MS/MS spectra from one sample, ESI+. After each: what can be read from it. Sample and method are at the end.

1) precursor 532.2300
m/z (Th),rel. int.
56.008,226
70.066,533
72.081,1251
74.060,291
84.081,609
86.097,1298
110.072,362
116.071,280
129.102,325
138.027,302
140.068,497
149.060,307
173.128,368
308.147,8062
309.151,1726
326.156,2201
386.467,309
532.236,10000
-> Small ions: 86.097 C5H12N+, 84.081 C5H10N+, 72.081 C4H10N+, 70.066 C4H8N+. RT = 2.0 min

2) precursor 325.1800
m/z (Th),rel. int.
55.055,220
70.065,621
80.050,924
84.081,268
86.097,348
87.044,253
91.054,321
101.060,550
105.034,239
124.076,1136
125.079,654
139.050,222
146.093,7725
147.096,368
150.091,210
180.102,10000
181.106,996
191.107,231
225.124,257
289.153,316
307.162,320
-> Small ions: 80.050 C5H6N+, 70.065 C4H8N+. RT = 2.1 min

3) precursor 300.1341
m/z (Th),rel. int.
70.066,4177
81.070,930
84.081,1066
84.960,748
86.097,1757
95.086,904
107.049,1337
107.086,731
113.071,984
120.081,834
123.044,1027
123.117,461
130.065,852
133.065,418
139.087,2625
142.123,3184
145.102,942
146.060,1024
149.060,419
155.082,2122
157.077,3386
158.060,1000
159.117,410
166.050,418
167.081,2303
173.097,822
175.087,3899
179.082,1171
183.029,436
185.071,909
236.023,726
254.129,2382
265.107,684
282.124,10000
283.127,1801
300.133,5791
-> [M+H]+ of C16H17N3O3; a weak lead is O=C1C2CC3(O)c4ccccc4NC3N2C(=O)C2CCCN12 or something close to it. Confidence 0.50. RT = 2.1 min.
Candidates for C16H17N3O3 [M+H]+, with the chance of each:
36% O=C1C2CC3(O)c4ccccc4NC3N2C(=O)C2CCCN12
64% other
Annotated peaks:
70.066 C4H8N+
81.070 C6H9+
84.081 C5H10N+
86.097 C5H12N+
95.086 C7H11+
107.049 C7H7O+
107.086 C8H11+
113.071 C5H9N2O+
120.081 C8H10N+
123.044 C7H7O2+
130.065 C9H8N+
133.065 C9H9O+
139.087 C7H11N2O+
145.102 C11H13+
146.060 C9H8NO+
149.060 C9H9O2+
155.082 C7H11N2O2+
157.077 C10H9N2+
158.060 C10H8NO+
159.117 C12H15+
166.050 C8H8NO3+
167.081 C8H11N2O2+
173.097 C12H13O+
175.087 C10H11N2O+
179.082 C9H11N2O2+
185.071 C11H9N2O+
254.129 C15H16N3O+ (loss of CH2O2)
282.124 C16H16N3O2+ (loss of H2O)
300.133 C16H18N3O3+ (precursor)

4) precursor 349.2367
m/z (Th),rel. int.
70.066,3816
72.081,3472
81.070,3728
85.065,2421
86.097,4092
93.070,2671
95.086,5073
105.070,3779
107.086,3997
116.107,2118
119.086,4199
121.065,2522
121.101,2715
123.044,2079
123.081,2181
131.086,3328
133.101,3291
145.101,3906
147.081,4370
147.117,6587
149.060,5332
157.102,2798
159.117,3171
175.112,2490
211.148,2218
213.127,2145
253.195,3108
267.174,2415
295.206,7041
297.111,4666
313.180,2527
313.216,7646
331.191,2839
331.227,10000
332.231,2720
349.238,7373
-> Losses from the precursor: H2O to 331.227, 2 H2O to 313.216, 3 H2O to 295.206. Small ions: 159.117 C12H15+, 157.102 C12H13+, 147.117 C11H15+, 145.101 C11H13+, 133.101 C10H13+, 131.086 C10H11+, 121.101 C9H13+, 119.086 C9H11+, 107.086 C8H11+, 105.070 C8H9+, 95.086 C7H11+, 93.070 C7H9+, 86.097 C5H12N+, 81.070 C6H9+, 72.081 C4H10N+, 70.066 C4H8N+. RT = 2.1 min

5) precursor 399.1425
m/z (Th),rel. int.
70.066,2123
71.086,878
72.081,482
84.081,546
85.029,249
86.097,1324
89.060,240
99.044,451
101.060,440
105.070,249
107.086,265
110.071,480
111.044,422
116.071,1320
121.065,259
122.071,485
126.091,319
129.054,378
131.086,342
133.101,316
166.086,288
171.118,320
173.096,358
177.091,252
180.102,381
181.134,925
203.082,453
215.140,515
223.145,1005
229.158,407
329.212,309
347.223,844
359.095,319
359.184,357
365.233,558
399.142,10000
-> Small ions: 171.118 C13H15+, 133.101 C10H13+, 131.086 C10H11+, 116.071 C5H10NO2+, 107.086 C8H11+, 105.070 C8H9+, 89.060 C4H9O2+, 86.097 C5H12N+, 85.029 C4H5O2+, 84.081 C5H10N+, 72.081 C4H10N+, 71.086 C5H11+, 70.066 C4H8N+. RT = 2.2 min

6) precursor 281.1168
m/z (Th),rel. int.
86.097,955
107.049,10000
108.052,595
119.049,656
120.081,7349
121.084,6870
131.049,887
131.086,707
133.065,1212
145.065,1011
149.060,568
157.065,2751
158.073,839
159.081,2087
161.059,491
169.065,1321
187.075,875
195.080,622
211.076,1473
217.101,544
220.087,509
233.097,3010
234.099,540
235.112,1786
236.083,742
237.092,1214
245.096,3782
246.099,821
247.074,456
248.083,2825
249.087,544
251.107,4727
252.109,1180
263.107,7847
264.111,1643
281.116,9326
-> Losses from the precursor: H2O to 263.107, CH2O to 251.107, 2 H2O to 245.096, CH2O2 to 235.112. Small ions: 131.086 C10H11+, 120.081 C8H10N+, 86.097 C5H12N+. RT = 2.2 min

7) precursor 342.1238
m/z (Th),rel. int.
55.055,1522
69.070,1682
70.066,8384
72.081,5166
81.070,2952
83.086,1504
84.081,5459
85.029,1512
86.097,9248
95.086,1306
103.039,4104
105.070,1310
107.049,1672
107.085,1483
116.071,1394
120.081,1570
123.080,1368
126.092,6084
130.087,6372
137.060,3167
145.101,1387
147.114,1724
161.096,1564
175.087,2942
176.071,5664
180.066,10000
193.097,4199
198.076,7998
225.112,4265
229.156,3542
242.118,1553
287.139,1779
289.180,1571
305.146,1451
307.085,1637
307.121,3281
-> Tentative composition C12H24NO8S+. A better scan would help confirm this. Confidence 0.70. RT = 2.2 min.
Annotated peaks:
55.055 C4H7+
69.070 C5H9+
81.070 C6H9+
83.086 C6H11+
85.029 C4H5O2+
95.086 C7H11+
103.039 C4H7O3+
105.070 C8H9+
107.049 C7H7O+
107.085 C8H11+
123.080 C8H11O+
137.060 C8H9O2+
145.101 C11H13+
161.096 C11H13O+
176.071 C10H10NO2+
180.066 C9H10NO3+
198.076 C9H12NO4+
307.085 C12H19O7S+ (loss of H2O + NH3)

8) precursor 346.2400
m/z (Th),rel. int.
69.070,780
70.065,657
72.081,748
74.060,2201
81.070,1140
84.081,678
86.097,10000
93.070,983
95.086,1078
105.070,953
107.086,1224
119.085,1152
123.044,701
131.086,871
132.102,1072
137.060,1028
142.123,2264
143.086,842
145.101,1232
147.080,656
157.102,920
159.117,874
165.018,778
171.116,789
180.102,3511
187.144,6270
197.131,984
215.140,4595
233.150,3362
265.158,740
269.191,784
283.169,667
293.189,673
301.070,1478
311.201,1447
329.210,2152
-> Small ions: 159.117 C12H15+, 157.102 C12H13+, 145.101 C11H13+, 143.086 C11H11+, 131.086 C10H11+, 119.085 C9H11+, 107.086 C8H11+, 105.070 C8H9+, 95.086 C7H11+, 93.070 C7H9+, 86.097 C5H12N+, 84.081 C5H10N+, 81.070 C6H9+, 74.060 C3H8NO+, 72.081 C4H10N+, 70.065 C4H8N+, 69.070 C5H9+. RT = 2.3 min

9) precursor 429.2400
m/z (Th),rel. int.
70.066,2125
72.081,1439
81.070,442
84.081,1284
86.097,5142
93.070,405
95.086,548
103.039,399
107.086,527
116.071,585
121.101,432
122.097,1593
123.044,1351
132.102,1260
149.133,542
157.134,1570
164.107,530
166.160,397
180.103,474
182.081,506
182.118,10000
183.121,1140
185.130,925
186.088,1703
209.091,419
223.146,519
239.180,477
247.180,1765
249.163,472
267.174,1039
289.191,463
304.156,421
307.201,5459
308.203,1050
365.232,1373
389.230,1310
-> Ranked ion formulas (unconfirmed): C24H33N2O5+ (96% of fragment height). Small ions: 149.133 C11H17+, 122.097 C8H12N+, 116.071 C5H10NO2+, 107.086 C8H11+, 95.086 C7H11+, 86.097 C5H12N+, 84.081 C5H10N+, 72.081 C4H10N+, 70.066 C4H8N+. RT = 2.3 min

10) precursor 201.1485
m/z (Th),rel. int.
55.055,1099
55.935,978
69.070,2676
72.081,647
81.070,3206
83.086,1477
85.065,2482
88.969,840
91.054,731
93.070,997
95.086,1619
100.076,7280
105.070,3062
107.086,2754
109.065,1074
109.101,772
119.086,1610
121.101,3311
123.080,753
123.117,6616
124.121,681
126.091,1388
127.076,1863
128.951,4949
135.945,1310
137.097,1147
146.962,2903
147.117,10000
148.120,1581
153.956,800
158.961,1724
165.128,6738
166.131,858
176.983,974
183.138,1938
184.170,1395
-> Likely formula C11H20O3 ([M+H]+, ion C11H21O3+). Confidence 0.82. RT = 2.3 min.
Annotated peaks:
55.055 C4H7+
69.070 C5H9+
81.070 C6H9+
83.086 C6H11+
85.065 C5H9O+
91.054 C7H7+
93.070 C7H9+
95.086 C7H11+
105.070 C8H9+ (loss of C3H12O3)
107.086 C8H11+ (loss of C3H10O3)
109.065 C7H9O+ (loss of C4H12O2)
109.101 C8H13+ (loss of C3H8O3)
119.086 C9H11+ (loss of C2H10O3)
121.101 C9H13+ (loss of C2H8O3)
123.080 C8H11O+ (loss of C3H10O2)
123.117 C9H15+ (loss of C2H6O3)
127.076 C7H11O2+ (loss of C4H10O)
137.097 C9H13O+ (loss of C2H8O2)
147.117 C11H15+ (loss of 3 H2O)
165.128 C11H17O+ (loss of 2 H2O)
183.138 C11H19O2+ (loss of H2O)

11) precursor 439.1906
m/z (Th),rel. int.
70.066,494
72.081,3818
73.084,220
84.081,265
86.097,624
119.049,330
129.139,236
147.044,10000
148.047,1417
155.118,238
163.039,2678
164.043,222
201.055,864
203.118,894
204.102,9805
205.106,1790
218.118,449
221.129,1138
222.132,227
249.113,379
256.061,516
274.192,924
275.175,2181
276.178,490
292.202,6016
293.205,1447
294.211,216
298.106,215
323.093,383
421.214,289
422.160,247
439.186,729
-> Ranked ion formulas (unconfirmed): C21H31N2O6S+ (95% of fragment height). Small ions: 86.097 C5H12N+, 72.081 C4H10N+. RT = 2.5 min

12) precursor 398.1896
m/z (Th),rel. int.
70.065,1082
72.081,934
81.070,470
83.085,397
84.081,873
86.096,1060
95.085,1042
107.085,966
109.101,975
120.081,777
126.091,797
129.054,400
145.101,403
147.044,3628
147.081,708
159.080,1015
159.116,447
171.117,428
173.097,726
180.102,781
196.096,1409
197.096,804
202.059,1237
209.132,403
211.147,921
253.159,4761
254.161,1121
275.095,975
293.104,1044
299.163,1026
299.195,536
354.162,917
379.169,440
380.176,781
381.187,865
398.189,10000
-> Small ions: 171.117 C13H15+, 145.101 C11H13+, 120.081 C8H10N+, 109.101 C8H13+, 107.085 C8H11+, 95.085 C7H11+, 86.096 C5H12N+, 84.081 C5H10N+, 83.085 C6H11+, 81.070 C6H9+, 72.081 C4H10N+, 70.065 C4H8N+. RT = 2.5 min

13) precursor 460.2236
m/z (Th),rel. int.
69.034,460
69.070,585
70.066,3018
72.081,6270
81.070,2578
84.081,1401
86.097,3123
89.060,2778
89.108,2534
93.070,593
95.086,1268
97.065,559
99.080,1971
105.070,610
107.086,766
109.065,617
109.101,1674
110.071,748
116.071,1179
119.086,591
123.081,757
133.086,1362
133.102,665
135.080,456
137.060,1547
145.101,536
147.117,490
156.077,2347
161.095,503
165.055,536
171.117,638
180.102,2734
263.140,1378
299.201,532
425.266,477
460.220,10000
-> Tentative composition C25H31N3NaO4+. A better scan would help confirm this. Confidence 0.78. RT = 2.5 min.
Candidates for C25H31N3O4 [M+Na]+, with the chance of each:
10% Dicoumaroyl Spermidine, O=C(C=Cc1ccc(O)cc1)NCCCCNCCCNC(=O)C=Cc1ccc(O)cc1
9% O=C1CC(c2ccc(O)cc2)NCCCN(C(=O)C=Cc2ccc(O)cc2)CCCCN1
6% Lunarine, O=C1CCC23C=CC(=O)NCCCCNCCCNC(=O)C=Cc4ccc(c2c4)OC3C1
75% other
Annotated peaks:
69.034 C4H5O+
69.070 C5H9+
70.066 C4H8N+
72.081 C4H10N+
81.070 C6H9+
84.081 C5H10N+
86.097 C5H12N+
89.108 C4H13N2+
93.070 C7H9+
95.086 C7H11+
97.065 C6H9O+
99.080 C6H11O+
105.070 C8H9+
107.086 C8H11+
109.065 C7H9O+
109.101 C8H13+
110.071 C5H8N3+
116.071 C5H10NO2+
119.086 C9H11+
123.081 C8H11O+
133.102 C10H13+
135.080 C9H11O+
137.060 C8H9O2+
145.101 C11H13+
147.117 C11H15+
156.077 C6H10N3O2+
161.095 C11H13O+
165.055 C9H9O3+
171.117 C13H15+
180.102 C10H14NO2+
299.201 C20H27O2+
460.220 C25H31N3NaO4+ (precursor)

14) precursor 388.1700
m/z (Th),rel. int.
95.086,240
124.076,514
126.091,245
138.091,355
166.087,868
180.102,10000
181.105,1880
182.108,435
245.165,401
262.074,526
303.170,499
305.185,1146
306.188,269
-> Ranked ion formulas (unconfirmed): C20H26N3O3S+ (82% of fragment height). RT = 2.7 min

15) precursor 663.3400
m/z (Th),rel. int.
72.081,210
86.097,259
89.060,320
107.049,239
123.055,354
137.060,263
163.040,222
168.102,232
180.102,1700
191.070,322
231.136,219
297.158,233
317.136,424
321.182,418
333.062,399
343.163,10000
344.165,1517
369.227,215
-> Tentative composition C34H48N4NaO8+. Confidence 0.56. RT = 3.1 min.
Annotated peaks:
180.102 C10H14NO2+

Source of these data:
Organism: Rattus norvegicus
Acquired on: Q Exactive
Preparation in this study: Fecal pellets (50 mg) extracted with 50% MeOH, bead homogenized, lyophilized, resuspended in 50% MeOH; Vanquish UHPLC Kinetex C18, Q Exactive, positive mode, MS/MS.
Material: feces
Title: ONR RatStudy
Repository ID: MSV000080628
